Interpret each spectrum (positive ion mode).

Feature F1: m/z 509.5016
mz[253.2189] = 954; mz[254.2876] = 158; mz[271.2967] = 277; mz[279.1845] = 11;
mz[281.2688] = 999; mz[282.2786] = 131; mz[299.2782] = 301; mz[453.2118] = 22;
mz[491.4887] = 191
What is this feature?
Ion formula C32H65N2O2+; adduct and structure open. A better scan would help confirm this. Some main peaks are unassigned, so the spectrum may be mixed. tR 53.6 min.

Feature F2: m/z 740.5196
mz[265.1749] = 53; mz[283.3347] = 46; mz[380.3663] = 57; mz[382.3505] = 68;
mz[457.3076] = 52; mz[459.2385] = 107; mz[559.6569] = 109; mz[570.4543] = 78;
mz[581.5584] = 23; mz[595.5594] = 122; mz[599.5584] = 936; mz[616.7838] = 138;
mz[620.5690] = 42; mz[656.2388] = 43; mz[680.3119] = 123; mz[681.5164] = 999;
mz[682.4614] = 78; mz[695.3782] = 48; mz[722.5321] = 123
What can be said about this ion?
Ion formula probably C41H75NO8P+. A better scan would help confirm this. tR 53.6 min.

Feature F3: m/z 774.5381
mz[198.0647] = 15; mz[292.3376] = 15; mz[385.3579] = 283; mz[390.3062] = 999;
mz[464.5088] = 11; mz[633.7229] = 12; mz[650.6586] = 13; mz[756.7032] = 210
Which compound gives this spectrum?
Ion formula probably C45H77NO7P+. A better scan would help confirm this. tR 54.3 min.

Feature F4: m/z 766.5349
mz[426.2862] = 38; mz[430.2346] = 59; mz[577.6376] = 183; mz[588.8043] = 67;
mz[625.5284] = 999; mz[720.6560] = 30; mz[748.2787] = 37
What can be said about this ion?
Probably PE 38:4;O, C43H78NO9P, as [M+H-H2O]+. tR 54.5 min.
Peak formulas, by exact mass: 430.2346 = C21H37NO6P+ | 625.5284 = C38H74O4P+ (C5H3NO4 lost)

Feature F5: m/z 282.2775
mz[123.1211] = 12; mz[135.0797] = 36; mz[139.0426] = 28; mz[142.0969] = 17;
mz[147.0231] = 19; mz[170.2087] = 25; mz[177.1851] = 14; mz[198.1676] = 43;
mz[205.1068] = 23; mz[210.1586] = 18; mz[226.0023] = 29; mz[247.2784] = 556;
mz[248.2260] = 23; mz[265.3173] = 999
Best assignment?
Ion formula C18H36NO+; adduct and structure open. A better scan would help confirm this. Some main peaks are unassigned, so the spectrum may be mixed. tR 54.9 min.

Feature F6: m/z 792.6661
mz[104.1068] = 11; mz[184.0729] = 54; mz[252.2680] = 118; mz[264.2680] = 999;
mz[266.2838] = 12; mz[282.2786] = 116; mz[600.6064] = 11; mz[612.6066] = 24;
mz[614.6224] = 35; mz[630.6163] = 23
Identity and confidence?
A weak lead: HexCer 42:2;O2, C48H91NO8, [M+H-H2O]+. tR 55.0 min.
Peak formulas, by exact mass: 252.2680 = C17H34N+ | 264.2680 = C18H34N+ | 282.2786 = C18H36NO+

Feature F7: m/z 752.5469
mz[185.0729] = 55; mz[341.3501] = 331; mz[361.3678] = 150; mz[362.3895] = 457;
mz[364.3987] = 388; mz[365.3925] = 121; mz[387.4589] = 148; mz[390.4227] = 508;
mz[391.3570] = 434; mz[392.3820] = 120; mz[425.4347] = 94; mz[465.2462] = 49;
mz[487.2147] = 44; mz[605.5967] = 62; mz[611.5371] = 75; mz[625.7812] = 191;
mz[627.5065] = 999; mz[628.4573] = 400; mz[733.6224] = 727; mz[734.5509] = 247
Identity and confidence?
Ion formula probably C43H77NO7P+. What was isolated is the M+2 isotope of that ion. tR 55.0 min.

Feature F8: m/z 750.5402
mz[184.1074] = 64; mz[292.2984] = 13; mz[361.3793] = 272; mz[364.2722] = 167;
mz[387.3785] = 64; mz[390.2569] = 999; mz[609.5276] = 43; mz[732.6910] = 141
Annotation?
Ion formula probably C43H77NO7P+. A better scan would help confirm this. tR 55.1 min.

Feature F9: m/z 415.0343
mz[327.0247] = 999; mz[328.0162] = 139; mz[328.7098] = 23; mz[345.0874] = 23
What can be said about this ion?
Likely inorganic or metal-containing ion. A better scan would help confirm this. tR 55.1 min.

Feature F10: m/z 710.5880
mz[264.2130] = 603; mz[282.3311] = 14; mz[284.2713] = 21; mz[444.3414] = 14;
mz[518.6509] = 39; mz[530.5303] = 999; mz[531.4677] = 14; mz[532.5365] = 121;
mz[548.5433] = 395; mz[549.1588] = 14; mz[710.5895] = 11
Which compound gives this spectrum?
Ion formula probably C42H80NO7+. A better scan would help confirm this. tR 55.3 min.

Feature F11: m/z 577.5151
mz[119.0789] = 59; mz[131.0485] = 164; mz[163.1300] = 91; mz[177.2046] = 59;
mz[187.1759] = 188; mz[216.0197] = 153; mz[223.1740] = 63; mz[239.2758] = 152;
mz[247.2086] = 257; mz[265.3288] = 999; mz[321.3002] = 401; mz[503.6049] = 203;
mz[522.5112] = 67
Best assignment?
Ion formula C37H69O4+; adduct and structure open. A better scan would help confirm this. tR 55.4 min.

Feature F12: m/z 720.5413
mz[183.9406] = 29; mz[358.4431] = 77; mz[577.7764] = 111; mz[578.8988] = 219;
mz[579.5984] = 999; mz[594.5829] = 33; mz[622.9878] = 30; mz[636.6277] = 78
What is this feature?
Ion formula probably C39H77NO8P+. What was isolated is the M+2 isotope of that ion. tR 55.4 min.

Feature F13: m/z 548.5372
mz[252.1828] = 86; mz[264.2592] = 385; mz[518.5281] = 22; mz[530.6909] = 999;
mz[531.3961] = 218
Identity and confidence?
Ion formula C36H70NO2+; adduct and structure open. A better scan would help confirm this. Some main peaks are unassigned, so the spectrum may be mixed. tR 55.5 min.

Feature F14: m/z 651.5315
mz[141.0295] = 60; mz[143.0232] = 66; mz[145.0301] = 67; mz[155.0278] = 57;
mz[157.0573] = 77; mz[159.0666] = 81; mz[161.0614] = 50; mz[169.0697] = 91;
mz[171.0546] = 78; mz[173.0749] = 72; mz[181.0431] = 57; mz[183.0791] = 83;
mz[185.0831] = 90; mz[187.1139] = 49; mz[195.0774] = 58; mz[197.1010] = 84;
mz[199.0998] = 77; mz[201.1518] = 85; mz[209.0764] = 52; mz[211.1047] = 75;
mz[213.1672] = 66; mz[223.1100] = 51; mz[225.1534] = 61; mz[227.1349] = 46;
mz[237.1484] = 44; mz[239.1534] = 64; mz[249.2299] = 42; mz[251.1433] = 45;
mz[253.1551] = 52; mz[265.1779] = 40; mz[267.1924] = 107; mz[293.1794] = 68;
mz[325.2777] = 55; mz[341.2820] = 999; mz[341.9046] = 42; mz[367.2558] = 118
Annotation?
C43H71O4+; most likely C43H72O5 as [M+H-H2O]+. No structure assigned. Class: Glycerolipids. A better scan would help confirm this. tR 55.5 min.
Peak formulas, by exact mass: 237.1484 = C14H21O3+ | 251.1433 = C18H19O+ | 341.2820 = C24H37O+

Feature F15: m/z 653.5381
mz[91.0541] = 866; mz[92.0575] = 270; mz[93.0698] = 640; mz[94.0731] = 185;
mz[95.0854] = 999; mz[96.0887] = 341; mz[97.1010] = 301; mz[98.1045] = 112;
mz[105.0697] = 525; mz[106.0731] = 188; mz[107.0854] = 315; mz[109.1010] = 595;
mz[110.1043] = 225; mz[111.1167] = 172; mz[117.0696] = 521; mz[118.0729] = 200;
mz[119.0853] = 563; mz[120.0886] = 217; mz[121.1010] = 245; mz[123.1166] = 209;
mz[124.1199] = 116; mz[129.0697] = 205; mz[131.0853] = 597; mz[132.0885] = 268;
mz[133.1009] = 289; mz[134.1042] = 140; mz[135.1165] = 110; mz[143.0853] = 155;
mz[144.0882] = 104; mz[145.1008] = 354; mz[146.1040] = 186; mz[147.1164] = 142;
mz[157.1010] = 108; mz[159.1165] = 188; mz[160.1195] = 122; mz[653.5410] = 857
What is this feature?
Fragments with one fitting formula: 159.1165 C12H15+, 157.1010 C12H13+, 147.1164 C11H15+, 145.1008 C11H13+, 143.0853 C11H11+, 135.1165 C10H15+, 133.1009 C10H13+, 131.0853 C10H11+, 129.0697 C10H9+, 123.1166 C9H15+, 121.1010 C9H13+, 119.0853 C9H11+, 117.0696 C9H9+, 111.1167 C8H15+, 109.1010 C8H13+, 107.0854 C8H11+, 105.0697 C8H9+, 97.1010 C7H13+, 95.0854 C7H11+, 93.0698 C7H9+, 91.0541 C7H7+. Often a marker: 91.0541 (benzyl or tropylium); isomers are possible. tR 55.7 min.

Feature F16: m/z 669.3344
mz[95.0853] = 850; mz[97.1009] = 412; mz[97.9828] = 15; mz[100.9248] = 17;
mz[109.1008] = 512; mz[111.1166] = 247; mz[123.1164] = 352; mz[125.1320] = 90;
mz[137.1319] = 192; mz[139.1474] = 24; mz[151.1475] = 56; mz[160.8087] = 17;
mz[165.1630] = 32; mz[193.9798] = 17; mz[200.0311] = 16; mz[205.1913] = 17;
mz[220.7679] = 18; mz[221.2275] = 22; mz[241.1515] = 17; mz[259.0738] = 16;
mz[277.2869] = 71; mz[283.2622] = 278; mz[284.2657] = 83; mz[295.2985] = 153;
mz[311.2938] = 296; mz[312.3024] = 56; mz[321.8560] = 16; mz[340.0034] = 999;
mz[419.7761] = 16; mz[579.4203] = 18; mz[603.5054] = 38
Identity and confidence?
Formula candidates: C32H55NaO11P+ (score 0.45, explains 91%). Fragments with one fitting formula: 151.1475 C11H19+, 137.1319 C10H17+, 125.1320 C9H17+, 123.1164 C9H15+, 111.1166 C8H15+, 109.1008 C8H13+, 97.1009 C7H13+, 95.0853 C7H11+. tR 56.0 min.

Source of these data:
Organism or sample type: Mus musculus
MS platform: LTQ Orbitrap Velos
Study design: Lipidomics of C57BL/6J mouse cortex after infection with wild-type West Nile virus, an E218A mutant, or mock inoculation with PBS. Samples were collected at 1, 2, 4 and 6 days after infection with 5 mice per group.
Treatment: West Nile virus E218A mutant
Method: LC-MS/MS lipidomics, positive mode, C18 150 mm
Time: 4 days
Material: brain cortex
Extract: MPLEx chloroform/methanol, lipid phase
Strain: C57BL/6J
Data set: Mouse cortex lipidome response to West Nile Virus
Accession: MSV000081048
